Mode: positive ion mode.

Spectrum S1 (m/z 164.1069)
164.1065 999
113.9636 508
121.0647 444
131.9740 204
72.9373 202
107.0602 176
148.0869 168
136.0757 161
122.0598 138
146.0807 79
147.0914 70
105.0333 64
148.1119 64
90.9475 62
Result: Ion C10H14NO+, likely [M+H]+ of C10H13NO; structure open. RT = 2.5 min

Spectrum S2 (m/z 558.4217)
171.1378 999 C10H19O2+
89.0597 224 C4H9O2+
59.0494 131 C3H7O+
133.0860 121 C6H13O3+
172.1411 78
117.0905 53 C6H13O2+
Result: [M+NH4]+ of C27H56O10; best candidate, uncertain: PPG (9), CC(O)COC(C)COC(C)COC(C)COC(C)COC(C)COC(C)COC(C)COC(C)CO. Class: Organooxygen compounds. (p = 0.60). RT = 2.3 min.
Candidates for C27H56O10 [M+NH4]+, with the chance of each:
PPG (9), CC(O)COC(C)COC(C)COC(C)COC(C)COC(C)COC(C)COC(C)COC(C)CO, p=0.60
none of these, p=0.40

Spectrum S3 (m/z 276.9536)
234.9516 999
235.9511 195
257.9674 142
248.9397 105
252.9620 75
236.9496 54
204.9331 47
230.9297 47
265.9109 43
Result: Reads as inorganic or metal-containing ion. (p = 0.80). RT = 0.7 min

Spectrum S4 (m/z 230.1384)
230.1386 999 C11H20NO4+ precursor
212.1277 383 C11H18NO3+
175.9557 345
84.9599 270
184.9608 262
84.0807 180 C5H10N+
202.2155 162
86.0963 159 C5H12N+
121.0646 157 C8H9O+
100.0752 151 C5H10NO+
57.0703 138 C4H9+
98.0962 128 C6H12N+
75.0443 117 C3H7O2+
86.0601 76 C4H8NO+
Result: Ion formula probably C11H20NO4+. (p = 0.78). RT = 2.1 min

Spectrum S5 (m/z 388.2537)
89.0597 999 C4H9O2+ (piece *CCOCCO)
133.0858 610 C6H13O3+ (piece *CCOCCOCCO)
371.2283 193 C16H35O9+
177.1119 165 C8H17O4+ (piece *CCOCCOCCOCCO)
Result: [M+NH4]+ of C16H34O9, probably Octaethylene glycol, OCCOCCOCCOCCOCCOCCOCCOCCO. Class: Organooxygen compounds. (p = 0.90). RT = 3.4 min.
Candidates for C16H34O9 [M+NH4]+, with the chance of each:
Octaethylene glycol, OCCOCCOCCOCCOCCOCCOCCOCCO, p=0.90
none of these, p=0.10

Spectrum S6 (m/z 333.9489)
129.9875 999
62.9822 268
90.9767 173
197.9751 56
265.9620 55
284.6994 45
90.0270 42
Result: Reads as inorganic or metal-containing ion. (p = 0.80). RT = 3.8 min

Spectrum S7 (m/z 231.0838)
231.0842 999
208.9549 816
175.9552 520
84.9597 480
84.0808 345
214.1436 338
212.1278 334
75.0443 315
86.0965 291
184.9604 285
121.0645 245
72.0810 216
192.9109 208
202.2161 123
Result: Small ions: 121.0645 C8H9O+, 84.0808 C5H10N+, 75.0443 C3H7O2+, 72.0810 C4H10N+. Formula: undetermined. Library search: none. RT = 2.2 min

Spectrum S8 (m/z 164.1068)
121.0647 999 C8H9O+
164.1068 218 C10H14NO+ precursor
Result: Ion formula C10H14NO+; adduct and structure open. This scan alone may not settle the call. (p = 0.98). RT = 4.6 min

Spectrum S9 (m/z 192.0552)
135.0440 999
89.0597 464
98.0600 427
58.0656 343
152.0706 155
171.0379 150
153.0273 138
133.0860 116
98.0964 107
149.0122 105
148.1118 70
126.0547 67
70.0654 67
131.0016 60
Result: Small ions: 98.0600 C5H8NO+, 89.0597 C4H9O2+, 70.0654 C4H8N+, 58.0656 C3H8N+. Formula: undetermined. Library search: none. RT = 0.8 min

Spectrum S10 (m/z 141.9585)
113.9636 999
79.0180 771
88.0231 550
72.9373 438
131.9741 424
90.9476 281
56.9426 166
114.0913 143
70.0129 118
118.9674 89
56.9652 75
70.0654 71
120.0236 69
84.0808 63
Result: Reads as inorganic or metal-containing ion. (p = 0.80). RT = 2.4 min

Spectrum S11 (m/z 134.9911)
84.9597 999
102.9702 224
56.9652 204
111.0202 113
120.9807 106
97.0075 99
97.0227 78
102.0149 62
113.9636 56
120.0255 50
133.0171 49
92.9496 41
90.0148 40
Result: Reads as inorganic or metal-containing ion. This scan alone may not settle the call. (p = 0.78). RT = 0.9 min

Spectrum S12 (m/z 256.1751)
89.0597 999 C4H9O2+
133.0859 604 C6H13O3+
239.1489 580 C10H23O6+
232.9280 302
250.9381 155
84.9598 153
204.9337 138
176.9384 119
158.9277 95
177.1126 92 C8H17O4+
151.0963 57 C6H15O4+
222.9434 54
228.1225 42
Result: Likely pentaethylene glycol, OCCOCCOCCOCCOCCO or a close isomer (C10H22O6, [M+NH4]+). Class: Organooxygen compounds. (p = 0.77). RT = 2.2 min.
Candidates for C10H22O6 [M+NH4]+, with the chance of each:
pentaethylene glycol, OCCOCCOCCOCCOCCO, p=0.41
none of these, p=0.59

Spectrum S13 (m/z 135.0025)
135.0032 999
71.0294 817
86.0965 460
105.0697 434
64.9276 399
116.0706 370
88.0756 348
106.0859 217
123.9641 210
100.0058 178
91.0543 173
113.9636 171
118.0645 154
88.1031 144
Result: Formula: undetermined. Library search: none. RT = 2.3 min

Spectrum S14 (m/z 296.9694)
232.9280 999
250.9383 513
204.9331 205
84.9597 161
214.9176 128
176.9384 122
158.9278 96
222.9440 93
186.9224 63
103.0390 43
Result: Reads as inorganic or metal-containing ion. (p = 0.80). RT = 1.9 min

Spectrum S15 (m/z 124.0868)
124.0869 999 C6H10N3+ precursor
83.0605 58 C4H7N2+
63.0908 12
Result: Ion formula C6H10N3+; adduct and structure open. This scan alone may not settle the call. (p = 0.97). RT = 4.5 min

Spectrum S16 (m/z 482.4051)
227.2006 999 C14H27O2+
89.0597 973
133.0860 519
57.0704 229 C4H9+
283.1746 220 C12H27O7+
85.1014 108 C6H13+
71.0857 98 C5H11+
177.1124 75
228.2044 65
283.0754 55
Result: Ion C25H56NO7+, likely [M+NH4]+ of C25H52O7; structure open. This scan alone may not settle the call. (p = 0.87). RT = 2.7 min.
Candidates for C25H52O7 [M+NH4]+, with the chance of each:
CCCCCCCCCCCCCOCCOCCOCCOCCOCCOCCO, p=0.38
CC(C)CCCCCCCCCCOCCOCCOCCOCCOCCOCCO, p=0.03
none of these, p=0.59

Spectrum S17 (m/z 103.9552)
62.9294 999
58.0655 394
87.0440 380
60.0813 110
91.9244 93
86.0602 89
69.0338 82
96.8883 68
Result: Formula: undetermined. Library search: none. RT = 3.3 min

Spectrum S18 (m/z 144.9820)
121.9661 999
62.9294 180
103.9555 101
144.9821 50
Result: Reads as inorganic or metal-containing ion. (p = 0.80). RT = 3.9 min

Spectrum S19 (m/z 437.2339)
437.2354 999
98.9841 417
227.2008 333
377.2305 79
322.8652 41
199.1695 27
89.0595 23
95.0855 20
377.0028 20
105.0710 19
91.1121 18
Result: Small ions: 89.0595 C4H9O2+. Tentative formulas, best first: C18H38NaO10+ 0.11. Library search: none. RT = 2.5 min

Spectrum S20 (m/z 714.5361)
283.2625 999 C18H35O2+
89.0597 119 C4H9O2+
284.2648 113
133.0858 84 C6H13O3+
Result: Tentatively CCCCCCCCCCCCCCCC(=O)OCCOCCOCCOCCOCCOCCOCCOCCOCCOCCO or a related isomer (C36H72O12, [M+NH4]+). Class: Fatty Acyls. (p = 0.63). RT = 2.8 min.
Candidates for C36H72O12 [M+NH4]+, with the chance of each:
CCCCCCCCCCCCCCCC(=O)OCCOCCOCCOCCOCCOCCOCCOCCOCCOCCO, p=0.63
none of these, p=0.37

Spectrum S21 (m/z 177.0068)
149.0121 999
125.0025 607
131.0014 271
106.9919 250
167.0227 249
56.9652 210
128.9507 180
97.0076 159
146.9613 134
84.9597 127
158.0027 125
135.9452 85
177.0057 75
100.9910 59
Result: Likely calcium adduct ion: CaC4H9O5+. (p = 0.91). RT = 1.3 min

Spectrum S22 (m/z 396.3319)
89.0597 999 C4H9O2+
133.0858 696 C6H13O3+
239.1488 391 C10H23O6+
85.1012 229 C6H13+
71.0857 218 C5H11+
57.0703 178 C4H9+
379.3070 114
177.1127 93 C8H17O4+
151.0970 54 C6H15O4+
195.1233 46 C8H19O5+
Result: Tentatively 2-[2-[2-[2-(2-decoxyethoxy)ethoxy]ethoxy]ethoxy]ethanol, CCCCCCCCCCOCCOCCOCCOCCOCCO or a related isomer (C20H42O6, [M+NH4]+). Class: Organooxygen compounds. (p = 0.52). RT = 2.5 min.
Candidates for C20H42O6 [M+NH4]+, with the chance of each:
2-[2-[2-[2-(2-decoxyethoxy)ethoxy]ethoxy]ethoxy]ethanol, CCCCCCCCCCOCCOCCOCCOCCOCCO, p=0.52
CCCCC(C)CCCCOCCOCCOCCOCCOCCO, p=0.06
CCCCCCC(C)CCOCCOCCOCCOCCOCCO, p=0.05
CC(C)CCCCCCCOCCOCCOCCOCCOCCO, p=0.04
CCCCCC(C)CCCOCCOCCOCCOCCOCCO, p=0.04
none of these, p=0.29

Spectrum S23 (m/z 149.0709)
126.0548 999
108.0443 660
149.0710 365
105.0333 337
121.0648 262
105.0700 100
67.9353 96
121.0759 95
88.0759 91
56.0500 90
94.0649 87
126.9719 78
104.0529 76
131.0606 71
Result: Ion formula C8H9N2O+; adduct and structure open. This scan alone may not settle the call. RT = 2.5 min

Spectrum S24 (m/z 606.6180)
266.2842 999 C18H36N+
340.3557 299
129.9876 109
265.9616 104
158.9637 70
266.3129 64
588.6033 63
267.2850 60
226.9538 55
284.2934 53
265.2723 52
90.9767 52
133.0708 47
143.8433 46
Result: Ion C40H80NO2+, likely [M+H]+ of C40H79NO2; structure open. This scan alone may not settle the call. (p = 0.70). RT = 4.1 min.
Candidates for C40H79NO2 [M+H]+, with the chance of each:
N-[(E,2S,3R)-3-hydroxyoctadec-4-en-2-yl]docosanamide, CCCCCCCCCCCCCC=CC(O)C(C)NC(=O)CCCCCCCCCCCCCCCCCCCCC, p=0.33
none of these, p=0.67

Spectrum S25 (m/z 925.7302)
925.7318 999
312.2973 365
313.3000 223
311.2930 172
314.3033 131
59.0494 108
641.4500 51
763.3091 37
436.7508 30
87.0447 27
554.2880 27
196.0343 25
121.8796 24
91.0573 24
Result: Small ions: 87.0447 C4H7O2+, 59.0494 C3H7O+. Formula: undetermined. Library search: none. RT = 3.4 min

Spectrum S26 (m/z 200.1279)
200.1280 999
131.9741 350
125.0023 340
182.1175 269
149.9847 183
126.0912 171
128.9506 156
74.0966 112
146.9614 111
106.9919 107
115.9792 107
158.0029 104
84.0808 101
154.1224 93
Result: Ion formula C10H18NO3+; adduct and structure open. RT = 2.2 min

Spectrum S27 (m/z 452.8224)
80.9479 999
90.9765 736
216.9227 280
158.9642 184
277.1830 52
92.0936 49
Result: Reads as inorganic or metal-containing ion. (p = 0.80). RT = 5.7 min

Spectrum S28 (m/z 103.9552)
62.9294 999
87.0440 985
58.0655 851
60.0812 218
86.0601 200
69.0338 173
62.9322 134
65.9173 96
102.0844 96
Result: Formula: undetermined. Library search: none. RT = 5.3 min

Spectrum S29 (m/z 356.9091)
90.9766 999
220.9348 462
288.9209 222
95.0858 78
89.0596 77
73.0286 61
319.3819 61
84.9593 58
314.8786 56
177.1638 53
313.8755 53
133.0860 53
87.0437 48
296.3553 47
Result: Small ions: 133.0860 C6H13O3+, 95.0858 C7H11+, 89.0596 C4H9O2+, 73.0286 C3H5O2+. Formula: undetermined. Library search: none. RT = 1.5 min

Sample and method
MS platform: Q Exactive
Study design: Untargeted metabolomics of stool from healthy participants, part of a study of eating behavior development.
Run type: blank
Method: C18 RP-UHPLC, Q Exactive, positive mode
Data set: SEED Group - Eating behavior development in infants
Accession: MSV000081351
